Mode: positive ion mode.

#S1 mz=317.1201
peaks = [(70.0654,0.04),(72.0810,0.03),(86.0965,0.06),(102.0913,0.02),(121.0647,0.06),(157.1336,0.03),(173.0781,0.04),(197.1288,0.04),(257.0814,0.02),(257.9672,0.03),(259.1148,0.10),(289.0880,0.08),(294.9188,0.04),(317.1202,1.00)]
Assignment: Mass differences fit C2H4 to 289.0880. By mass alone: 121.0647 C8H9O+, 102.0913 C5H12NO+, 86.0965 C5H12N+, 72.0810 C4H10N+, 70.0654 C4H8N+. Often a marker: 86.0965 (leucine or isoleucine immonium), 70.0654 (proline immonium); isomers are possible. No formula scored well. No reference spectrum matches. tR 2.7 min.

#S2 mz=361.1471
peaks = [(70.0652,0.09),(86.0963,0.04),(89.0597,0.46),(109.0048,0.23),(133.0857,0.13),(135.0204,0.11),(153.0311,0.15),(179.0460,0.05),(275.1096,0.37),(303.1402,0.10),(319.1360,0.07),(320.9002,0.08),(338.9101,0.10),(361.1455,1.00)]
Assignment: Mass differences fit C2H2O to 319.1360. By mass alone: 89.0597 C4H9O2+, 86.0963 C5H12N+, 70.0652 C4H8N+. Often a marker: 89.0597 (polyethylene glycol unit), 70.0652 (proline immonium); isomers are possible. No formula scored well. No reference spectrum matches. tR 2.7 min.

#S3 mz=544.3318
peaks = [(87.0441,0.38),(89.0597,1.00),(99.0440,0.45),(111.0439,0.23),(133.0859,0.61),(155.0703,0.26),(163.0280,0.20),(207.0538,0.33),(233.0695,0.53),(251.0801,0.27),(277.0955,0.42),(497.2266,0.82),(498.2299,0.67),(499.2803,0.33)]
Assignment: Likely formula C24H46O12 ([M+NH4]+, ion C24H50NO12+). tR 2.7 min.

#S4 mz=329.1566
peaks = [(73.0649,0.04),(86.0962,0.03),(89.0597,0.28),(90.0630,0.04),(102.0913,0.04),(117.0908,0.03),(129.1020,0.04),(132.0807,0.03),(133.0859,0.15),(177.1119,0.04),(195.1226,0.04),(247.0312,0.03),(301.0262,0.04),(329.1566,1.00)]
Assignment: By mass alone: 132.0807 C9H10N+, 129.1020 C6H13N2O+, 117.0908 C6H13O2+, 102.0913 C5H12NO+, 89.0597 C4H9O2+, 86.0962 C5H12N+, 73.0649 C4H9O+. Often a marker: 89.0597 (polyethylene glycol unit); isomers are possible. Formula candidates: C12H21N6O5+ 0.19. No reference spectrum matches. tR 2.7 min.

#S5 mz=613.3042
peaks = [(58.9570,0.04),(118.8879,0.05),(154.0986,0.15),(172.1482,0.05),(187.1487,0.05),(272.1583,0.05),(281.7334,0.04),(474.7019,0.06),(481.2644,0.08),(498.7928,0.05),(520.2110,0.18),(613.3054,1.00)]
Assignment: Ion formula probably C35H41N4O6+. This scan alone may not settle the call. tR 2.7 min.

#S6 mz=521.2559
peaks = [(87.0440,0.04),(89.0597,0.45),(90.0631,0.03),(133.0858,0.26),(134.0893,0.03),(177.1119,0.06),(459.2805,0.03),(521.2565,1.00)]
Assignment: Likely formula C22H42O12 ([M+Na]+, ion C22H42NaO12+). Another ion of the same compound would help confirm this. tR 2.7 min.
Assigned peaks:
- 521.2565 = C22H42NaO12+ precursor
- 177.1119 = C8H17O4+
- 89.0597 = C4H9O2+
- 87.0440 = C4H7O2+

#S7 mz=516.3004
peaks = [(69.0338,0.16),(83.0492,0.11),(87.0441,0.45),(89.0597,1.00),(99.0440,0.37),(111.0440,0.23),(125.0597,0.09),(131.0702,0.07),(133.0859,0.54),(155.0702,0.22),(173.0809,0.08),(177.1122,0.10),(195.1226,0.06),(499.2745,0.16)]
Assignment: Ion formula probably C22H46NO12+. tR 2.7 min.
Ranked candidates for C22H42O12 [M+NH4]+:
- OCCOCCOCCOCCOC1COC2C(OCCOCCOCCOCCO)COC12 (28%)
- O=C(CCCCC(=O)OCCOCCOCCOCCO)OCCOCCOCCOCCO (6%)
- OCCOCCOCCOCCOCCOC1COC2C(OCCOCCOCCO)COC12 (in silico) (3%)
- something else (63%)
Assigned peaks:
- 499.2745 = C22H43O12+
- 195.1226 = C8H19O5+
- 177.1122 = C8H17O4+
- 173.0809 = C8H13O4+
- 155.0702 = C8H11O3+
- 131.0702 = C6H11O3+
- 125.0597 = C7H9O2+
- 111.0440 = C6H7O2+
- 99.0440 = C5H7O2+
- 89.0597 = C4H9O2+
- 87.0441 = C4H7O2+
- 83.0492 = C5H7O+
- 69.0338 = C4H5O+

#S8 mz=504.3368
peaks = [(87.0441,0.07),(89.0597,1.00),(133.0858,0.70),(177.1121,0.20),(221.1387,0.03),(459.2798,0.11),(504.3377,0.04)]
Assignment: Tentatively CCOCCOCCOCCOCCOCCOCCOCCOCCOCCOCCO (C22H46O11, [M+NH4]+). Class: Organooxygen compounds. tR 2.7 min.
Ranked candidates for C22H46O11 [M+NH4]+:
- CCOCCOCCOCCOCCOCCOCCOCCOCCOCCOCCO (64%)
- OCCOCCOCCOCCOCCCCOCCOCCOCCOCCOCCO (3%)
- something else (33%)
Assigned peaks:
- 504.3377 = C22H50NO11+ precursor
- 459.2798 = C20H43O11+
- 177.1121 = C8H17O4+
- 89.0597 = C4H9O2+
- 87.0441 = C4H7O2+

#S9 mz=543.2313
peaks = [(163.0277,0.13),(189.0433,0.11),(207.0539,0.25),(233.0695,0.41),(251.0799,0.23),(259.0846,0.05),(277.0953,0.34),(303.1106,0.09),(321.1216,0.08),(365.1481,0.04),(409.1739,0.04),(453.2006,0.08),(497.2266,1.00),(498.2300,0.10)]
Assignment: Ion formula probably C26H36N2NaO9+. Another ion of the same compound would help confirm this. tR 2.7 min.
Assigned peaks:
- 497.2266 = C25H34N2NaO7+
- 365.1481 = C19H22N2NaO4+
- 321.1216 = C17H18N2NaO3+
- 303.1106 = C17H16N2NaO2+
- 277.0953 = C15H14N2NaO2+
- 259.0846 = C15H12N2NaO+
- 251.0799 = C13H12N2NaO2+
- 189.0433 = C11H6N2Na+

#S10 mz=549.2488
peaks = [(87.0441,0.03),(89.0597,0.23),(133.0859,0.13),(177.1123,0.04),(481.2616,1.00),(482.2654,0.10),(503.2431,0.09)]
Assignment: Formula candidates: C27H42NaO8S+ 0.65. Top candidate: [M+Na]+ of C27H42O8S. If C27H42NaO8S+: peaks explained: 503.2431 C26H40NaO6S+, 481.2616 C26H41O6S+. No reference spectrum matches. tR 2.7 min.

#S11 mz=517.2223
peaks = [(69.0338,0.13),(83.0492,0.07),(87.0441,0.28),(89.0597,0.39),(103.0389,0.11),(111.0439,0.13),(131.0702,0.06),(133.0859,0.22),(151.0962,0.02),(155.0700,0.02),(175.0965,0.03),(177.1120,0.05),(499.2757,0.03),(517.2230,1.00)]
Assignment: Formula candidates: C31H33O7+ 0.55. If C31H33O7+: fragments: 175.0965 C8H15O4+, 155.0700 C8H11O3+, 151.0962 C6H15O4+, 131.0702 C6H11O3+, 111.0439 C6H7O2+, 103.0389 C4H7O3+, 87.0441 C4H7O2+, 83.0492 C5H7O+, 69.0338 C4H5O+. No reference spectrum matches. tR 2.8 min.

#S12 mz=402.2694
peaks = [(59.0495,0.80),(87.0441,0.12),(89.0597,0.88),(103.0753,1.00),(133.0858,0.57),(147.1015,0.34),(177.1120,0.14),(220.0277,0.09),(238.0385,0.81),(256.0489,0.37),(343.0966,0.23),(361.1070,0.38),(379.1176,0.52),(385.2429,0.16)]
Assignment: Tentatively COCCOCCOCCOCCOCCOCCOCCOCCO (C17H36O9, [M+NH4]+). tR 2.8 min.
Ranked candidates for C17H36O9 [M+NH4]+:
- COCCOCCOCCOCCOCCOCCOCCOCCO (65%)
- something else (35%)
Assigned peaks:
- 385.2429 = C17H37O9+
- 177.1120 = C8H17O4+
- 147.1015 = C7H15O3+
- 103.0753 = C5H11O2+
- 89.0597 = C4H9O2+
- 87.0441 = C4H7O2+
- 59.0495 = C3H7O+

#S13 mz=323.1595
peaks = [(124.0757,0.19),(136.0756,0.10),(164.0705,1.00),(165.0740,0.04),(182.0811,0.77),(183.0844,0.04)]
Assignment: Ion formula probably C16H23N2O5+. tR 2.8 min.
Assigned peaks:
- 182.0811 = C9H12NO3+
- 164.0705 = C9H10NO2+
- 136.0756 = C8H10NO+
- 124.0757 = C7H10NO+

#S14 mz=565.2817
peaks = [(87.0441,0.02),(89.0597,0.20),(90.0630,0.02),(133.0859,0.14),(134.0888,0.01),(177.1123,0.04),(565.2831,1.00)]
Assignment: Likely formula C24H46O13 ([M+Na]+, ion C24H46NaO13+). Another ion of the same compound would help confirm this. tR 2.8 min.
Assigned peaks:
- 565.2831 = C24H46NaO13+ precursor
- 177.1123 = C8H17O4+
- 89.0597 = C4H9O2+
- 87.0441 = C4H7O2+

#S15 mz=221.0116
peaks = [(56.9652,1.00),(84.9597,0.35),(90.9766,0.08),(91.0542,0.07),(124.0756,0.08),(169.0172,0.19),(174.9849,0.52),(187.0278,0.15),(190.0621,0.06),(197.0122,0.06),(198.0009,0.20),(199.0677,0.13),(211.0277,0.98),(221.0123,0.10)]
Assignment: Likely calcium adduct ion: CaC9H9O4+. tR 2.8 min.

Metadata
Source: Homo sapiens
Mass spectrometer: Q Exactive
Study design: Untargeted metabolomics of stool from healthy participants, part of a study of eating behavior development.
Clinical group: healthy
Extract: ethanol-water (9:1)
Method: C18 RP-UHPLC, Q Exactive, positive mode
Material: stool
Title: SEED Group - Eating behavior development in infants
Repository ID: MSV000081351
